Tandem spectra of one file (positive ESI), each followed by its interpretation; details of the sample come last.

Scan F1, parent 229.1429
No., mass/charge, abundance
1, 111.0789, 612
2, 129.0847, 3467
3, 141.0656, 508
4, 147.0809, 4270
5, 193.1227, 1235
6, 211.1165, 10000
Best ion formula, uncertain: C12H21O4+. A better scan would help confirm this. Some main peaks are unassigned, so the spectrum may be mixed. RT 529 s.

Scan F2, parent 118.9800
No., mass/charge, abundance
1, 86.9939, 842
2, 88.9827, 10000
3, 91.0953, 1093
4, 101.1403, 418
Likely inorganic or metal-containing ion. A better scan would help confirm this. RT 529 s.

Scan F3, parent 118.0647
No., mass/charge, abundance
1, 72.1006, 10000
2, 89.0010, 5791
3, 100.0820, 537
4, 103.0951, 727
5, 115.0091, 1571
Best ion formula, uncertain: C8H8N+. A better scan would help confirm this. Some main peaks are unassigned, so the spectrum may be mixed. RT 536 s.

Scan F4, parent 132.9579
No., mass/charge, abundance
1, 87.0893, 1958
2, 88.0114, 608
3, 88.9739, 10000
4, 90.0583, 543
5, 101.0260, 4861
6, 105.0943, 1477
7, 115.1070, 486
Likely inorganic or metal-containing ion. A better scan would help confirm this. RT 542 s.

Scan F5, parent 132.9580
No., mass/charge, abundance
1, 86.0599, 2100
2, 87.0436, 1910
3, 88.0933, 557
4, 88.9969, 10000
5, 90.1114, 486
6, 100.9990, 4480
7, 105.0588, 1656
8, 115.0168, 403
Likely inorganic or metal-containing ion. A better scan would help confirm this. RT 542 s.

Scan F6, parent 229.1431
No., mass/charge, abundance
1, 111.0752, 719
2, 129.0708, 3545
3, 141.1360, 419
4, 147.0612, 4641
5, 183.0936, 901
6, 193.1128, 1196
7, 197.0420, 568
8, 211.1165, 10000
Ion formula C12H21O4+; adduct and structure open. A better scan would help confirm this. Some main peaks are unassigned, so the spectrum may be mixed. RT 543 s.

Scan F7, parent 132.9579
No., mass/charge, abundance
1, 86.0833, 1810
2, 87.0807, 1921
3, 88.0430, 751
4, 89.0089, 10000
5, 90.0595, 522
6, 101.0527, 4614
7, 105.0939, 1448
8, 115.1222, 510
Likely inorganic or metal-containing ion. A better scan would help confirm this. RT 543 s.

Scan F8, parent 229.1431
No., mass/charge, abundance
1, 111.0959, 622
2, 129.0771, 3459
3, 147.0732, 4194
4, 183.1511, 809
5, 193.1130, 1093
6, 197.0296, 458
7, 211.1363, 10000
Best ion formula, uncertain: C12H21O4+. A better scan would help confirm this. RT 544 s.

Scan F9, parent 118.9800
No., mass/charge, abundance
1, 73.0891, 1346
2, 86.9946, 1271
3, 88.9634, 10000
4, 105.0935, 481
Likely inorganic or metal-containing ion. RT 544 s.

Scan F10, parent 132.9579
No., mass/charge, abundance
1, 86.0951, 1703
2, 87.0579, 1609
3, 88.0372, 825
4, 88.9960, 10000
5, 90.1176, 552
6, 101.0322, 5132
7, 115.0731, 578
Likely inorganic or metal-containing ion. A better scan would help confirm this. RT 544 s.

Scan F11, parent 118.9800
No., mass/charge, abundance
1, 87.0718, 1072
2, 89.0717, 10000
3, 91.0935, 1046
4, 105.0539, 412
Likely inorganic or metal-containing ion. A better scan would help confirm this. RT 545 s.

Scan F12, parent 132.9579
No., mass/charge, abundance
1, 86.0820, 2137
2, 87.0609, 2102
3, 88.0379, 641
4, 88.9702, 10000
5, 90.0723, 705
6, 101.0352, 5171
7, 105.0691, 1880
Likely inorganic or metal-containing ion. A better scan would help confirm this. RT 545 s.

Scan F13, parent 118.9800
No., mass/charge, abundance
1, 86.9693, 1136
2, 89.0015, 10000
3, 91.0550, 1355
Likely inorganic or metal-containing ion. A better scan would help confirm this. RT 546 s.

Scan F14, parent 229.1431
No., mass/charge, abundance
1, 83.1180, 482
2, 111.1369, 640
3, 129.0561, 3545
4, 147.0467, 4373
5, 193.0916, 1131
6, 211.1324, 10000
C12H21O4+; most likely C12H20O4 as [M+H]+. No structure assigned. A better scan would help confirm this. RT 546 s.
Annotated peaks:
- m/z 129.0561 C6H9O3+
- m/z 211.1324 C12H19O3+ (loss of H2O)

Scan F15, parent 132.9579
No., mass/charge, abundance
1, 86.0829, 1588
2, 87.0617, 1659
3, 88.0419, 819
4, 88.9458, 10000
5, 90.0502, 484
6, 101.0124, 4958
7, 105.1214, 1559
Likely inorganic or metal-containing ion. A better scan would help confirm this. RT 546 s.

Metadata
Organism or sample type: Homo sapiens
Instrument: LTQ Orbitrap Velos (Thermo Scientific)
Preparation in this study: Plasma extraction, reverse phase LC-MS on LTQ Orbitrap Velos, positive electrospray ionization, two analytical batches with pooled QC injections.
Sample: material: maternal plasma
Title: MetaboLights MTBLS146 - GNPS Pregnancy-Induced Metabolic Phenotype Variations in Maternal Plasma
